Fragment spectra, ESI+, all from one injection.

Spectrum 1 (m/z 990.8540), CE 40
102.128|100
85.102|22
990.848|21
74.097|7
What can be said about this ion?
By mass alone: 102.128 C6H16N+, 85.102 C6H13+, 74.097 C4H12N+. The spectrum may be mixed. Observed at 1014 s.

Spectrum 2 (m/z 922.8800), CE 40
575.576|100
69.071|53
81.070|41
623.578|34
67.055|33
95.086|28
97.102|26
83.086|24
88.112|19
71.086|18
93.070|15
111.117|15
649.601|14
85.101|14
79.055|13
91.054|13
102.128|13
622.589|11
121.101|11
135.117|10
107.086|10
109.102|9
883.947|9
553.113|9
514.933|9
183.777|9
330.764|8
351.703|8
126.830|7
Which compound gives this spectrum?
Best ion formula, uncertain: C58H116NO6+. Observed at 1015 s.
Annotated peaks: 67.055 C5H7+ | 69.071 C5H9+ | 71.086 C5H11+ | 79.055 C6H7+ | 81.070 C6H9+ | 83.086 C6H11+ | 85.101 C6H13+ | 91.054 C7H7+ | 93.070 C7H9+ | 95.086 C7H11+ | 97.102 C7H13+ | 107.086 C8H11+ | 109.102 C8H13+ | 111.117 C8H15+ | 121.101 C9H13+ | 135.117 C10H15+ | 575.576 C39H75O2+

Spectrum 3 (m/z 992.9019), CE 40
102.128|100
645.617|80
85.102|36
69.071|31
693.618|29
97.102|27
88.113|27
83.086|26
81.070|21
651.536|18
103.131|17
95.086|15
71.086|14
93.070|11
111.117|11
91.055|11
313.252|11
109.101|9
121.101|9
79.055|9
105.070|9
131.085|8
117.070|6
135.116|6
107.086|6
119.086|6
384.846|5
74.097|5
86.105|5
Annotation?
Best ion formula, uncertain: C65H118NO5+. Another ion of the same compound would help confirm this. (p = 0.85) The spectrum may be mixed. Observed at 1014 s.
Annotated peaks: 69.071 C5H9+ | 71.086 C5H11+ | 74.097 C4H12N+ | 79.055 C6H7+ | 81.070 C6H9+ | 83.086 C6H11+ | 85.102 C6H13+ | 88.113 C5H14N+ | 91.055 C7H7+ | 93.070 C7H9+ | 95.086 C7H11+ | 97.102 C7H13+ | 102.128 C6H16N+ | 105.070 C8H9+ | 107.086 C8H11+ | 109.101 C8H13+ | 111.117 C8H15+ | 117.070 C9H9+ | 119.086 C9H11+ | 121.101 C9H13+ | 131.085 C10H11+ | 135.116 C10H15+ | 313.252 C22H33O+ | 645.617 C43H81O3+ | 651.536 C43H71O4+ | 693.618 C47H81O3+

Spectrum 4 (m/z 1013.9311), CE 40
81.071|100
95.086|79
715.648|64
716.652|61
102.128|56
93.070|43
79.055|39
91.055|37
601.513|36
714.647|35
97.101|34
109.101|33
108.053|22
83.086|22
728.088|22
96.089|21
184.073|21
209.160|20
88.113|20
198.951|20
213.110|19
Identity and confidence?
Best ion formula, uncertain: C65H122NO6+. What was isolated is the M+1 isotope of that ion. (p = 0.70). Observed at 1014 s.

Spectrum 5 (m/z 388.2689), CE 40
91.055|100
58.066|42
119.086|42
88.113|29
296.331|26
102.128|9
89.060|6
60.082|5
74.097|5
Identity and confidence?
Candidate ion formulas, none certain: C20H38NO6+ 0.83; C21H42NOS2+ 0.10. Assuming C20H38NO6+: peaks explained: 119.086 C9H11+, 102.128 C6H16N+, 91.055 C7H7+, 89.060 C4H9O2+, 88.113 C5H14N+, 74.097 C4H12N+, 60.082 C3H10N+, 58.066 C3H8N+. The spectrum may be mixed. Observed at 1019 s.

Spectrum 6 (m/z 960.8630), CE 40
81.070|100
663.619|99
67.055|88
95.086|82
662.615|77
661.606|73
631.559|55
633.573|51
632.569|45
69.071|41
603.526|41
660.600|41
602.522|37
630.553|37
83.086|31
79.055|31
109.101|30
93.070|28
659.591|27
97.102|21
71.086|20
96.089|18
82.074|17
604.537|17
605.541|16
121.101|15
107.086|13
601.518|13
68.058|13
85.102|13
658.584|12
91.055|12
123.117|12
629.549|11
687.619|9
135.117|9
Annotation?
By mass alone: 135.117 C10H15+, 123.117 C9H15+, 121.101 C9H13+, 109.101 C8H13+, 107.086 C8H11+, 97.102 C7H13+, 95.086 C7H11+, 93.070 C7H9+, 91.055 C7H7+, 85.102 C6H13+, 83.086 C6H11+, 81.070 C6H9+, 79.055 C6H7+, 71.086 C5H11+, 69.071 C5H9+, 67.055 C5H7+. The spectrum may be mixed. Observed at 1014 s.

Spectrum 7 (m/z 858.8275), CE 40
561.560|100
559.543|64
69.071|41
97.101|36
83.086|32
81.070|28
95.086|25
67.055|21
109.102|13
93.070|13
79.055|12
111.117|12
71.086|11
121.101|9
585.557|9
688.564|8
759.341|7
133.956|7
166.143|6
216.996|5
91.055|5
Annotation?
By mass alone: 121.101 C9H13+, 111.117 C8H15+, 109.102 C8H13+, 97.101 C7H13+, 95.086 C7H11+, 93.070 C7H9+, 91.055 C7H7+, 83.086 C6H11+, 81.070 C6H9+, 79.055 C6H7+, 71.086 C5H11+, 69.071 C5H9+, 67.055 C5H7+. Observed at 1018 s.

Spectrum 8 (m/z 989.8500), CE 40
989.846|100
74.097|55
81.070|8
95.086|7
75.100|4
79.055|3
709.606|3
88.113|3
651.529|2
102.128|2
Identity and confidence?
By mass alone: 95.086 C7H11+, 81.070 C6H9+, 79.055 C6H7+, 74.097 C4H12N+. Observed at 1014 s.

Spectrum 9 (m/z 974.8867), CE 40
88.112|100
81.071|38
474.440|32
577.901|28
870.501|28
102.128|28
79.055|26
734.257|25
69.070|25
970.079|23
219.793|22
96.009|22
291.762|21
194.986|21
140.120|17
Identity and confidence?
By mass alone: 102.128 C6H16N+, 96.009 C4H2NO2+, 88.112 C5H14N+, 81.071 C6H9+, 79.055 C6H7+, 69.070 C5H9+. The spectrum may be mixed. Observed at 1014 s.

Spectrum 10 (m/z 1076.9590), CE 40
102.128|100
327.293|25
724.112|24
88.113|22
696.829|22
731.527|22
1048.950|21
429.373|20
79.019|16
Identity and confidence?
By mass alone: 102.128 C6H16N+, 88.113 C5H14N+. Observed at 1017 s.

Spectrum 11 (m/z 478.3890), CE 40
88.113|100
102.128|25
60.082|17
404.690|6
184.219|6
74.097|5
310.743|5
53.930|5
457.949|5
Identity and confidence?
Best ion formula, uncertain: C29H52NO4+. (p = 0.73) The spectrum may be mixed. Observed at 1017 s.
Annotated peaks: 60.082 C3H10N+ | 74.097 C4H12N+ | 88.113 C5H14N+ | 102.128 C6H16N+

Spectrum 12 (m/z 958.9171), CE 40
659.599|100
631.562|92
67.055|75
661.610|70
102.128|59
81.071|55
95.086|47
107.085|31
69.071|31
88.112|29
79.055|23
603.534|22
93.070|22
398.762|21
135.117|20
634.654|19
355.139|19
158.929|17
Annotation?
By mass alone: 135.117 C10H15+, 107.085 C8H11+, 102.128 C6H16N+, 95.086 C7H11+, 93.070 C7H9+, 88.112 C5H14N+, 81.071 C6H9+, 79.055 C6H7+, 69.071 C5H9+, 67.055 C5H7+. Observed at 1021 s.

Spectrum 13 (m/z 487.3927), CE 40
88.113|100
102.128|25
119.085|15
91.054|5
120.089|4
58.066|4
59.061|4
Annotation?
By mass alone: 119.085 C9H11+, 102.128 C6H16N+, 91.054 C7H7+, 88.113 C5H14N+. Candidate ion formulas, none certain: C27H55N2O3S+ 0.43. Observed at 1020 s.

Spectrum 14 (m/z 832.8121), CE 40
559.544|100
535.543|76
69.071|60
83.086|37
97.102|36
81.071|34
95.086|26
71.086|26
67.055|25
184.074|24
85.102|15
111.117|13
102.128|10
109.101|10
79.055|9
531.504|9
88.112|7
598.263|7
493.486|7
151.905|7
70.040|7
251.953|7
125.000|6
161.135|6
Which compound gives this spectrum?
By mass alone: 111.117 C8H15+, 109.101 C8H13+, 102.128 C6H16N+, 97.102 C7H13+, 95.086 C7H11+, 88.112 C5H14N+, 85.102 C6H13+, 83.086 C6H11+, 81.071 C6H9+, 79.055 C6H7+, 71.086 C5H11+, 70.040 C2H4N3+, 69.071 C5H9+, 67.055 C5H7+. Observed at 1019 s.

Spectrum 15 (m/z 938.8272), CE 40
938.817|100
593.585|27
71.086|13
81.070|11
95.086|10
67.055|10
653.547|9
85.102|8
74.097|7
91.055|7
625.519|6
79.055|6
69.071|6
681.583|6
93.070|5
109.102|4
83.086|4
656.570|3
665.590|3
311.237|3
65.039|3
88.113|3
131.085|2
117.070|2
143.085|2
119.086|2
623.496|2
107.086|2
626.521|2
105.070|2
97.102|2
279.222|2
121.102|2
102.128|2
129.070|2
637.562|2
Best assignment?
Best ion formula, uncertain: C59H110NaO6+. The spectrum may be mixed. Observed at 1013 s.

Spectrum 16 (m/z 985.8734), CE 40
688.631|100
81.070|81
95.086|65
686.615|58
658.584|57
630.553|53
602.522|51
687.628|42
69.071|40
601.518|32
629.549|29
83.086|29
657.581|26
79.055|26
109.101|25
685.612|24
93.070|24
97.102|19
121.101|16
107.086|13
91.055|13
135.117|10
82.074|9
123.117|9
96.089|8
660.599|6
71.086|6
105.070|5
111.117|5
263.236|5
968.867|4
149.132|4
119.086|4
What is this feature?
By mass alone: 135.117 C10H15+, 123.117 C9H15+, 121.101 C9H13+, 111.117 C8H15+, 109.101 C8H13+, 107.086 C8H11+, 105.070 C8H9+, 97.102 C7H13+, 95.086 C7H11+, 93.070 C7H9+, 91.055 C7H7+, 83.086 C6H11+, 81.070 C6H9+, 79.055 C6H7+, 71.086 C5H11+, 69.071 C5H9+. The spectrum may be mixed. Observed at 1012 s.

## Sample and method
Organism: Mus musculus
MS platform: Thermo Q Exactive Plus Orbitrap
Run details: treatment: sham surgery (control); time: 3 days post-surgery; genotype: Fgf21 floxed control (wild type); method: positive ion mode, reversed phase C18; material: heart; surgery: Sham
Project: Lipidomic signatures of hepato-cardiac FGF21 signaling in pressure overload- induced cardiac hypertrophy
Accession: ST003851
